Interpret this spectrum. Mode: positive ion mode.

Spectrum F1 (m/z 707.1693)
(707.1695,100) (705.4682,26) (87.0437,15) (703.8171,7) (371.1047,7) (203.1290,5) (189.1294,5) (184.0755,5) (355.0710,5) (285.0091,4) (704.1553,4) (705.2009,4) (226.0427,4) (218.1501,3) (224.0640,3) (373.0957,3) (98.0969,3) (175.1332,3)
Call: No formula scored well. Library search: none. RT 12.2 min.

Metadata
Species: Mus musculus
Acquired on: Bruker impact HD (Q-TOF)
Run details: time: embryonic day 17.5; material: urine
Data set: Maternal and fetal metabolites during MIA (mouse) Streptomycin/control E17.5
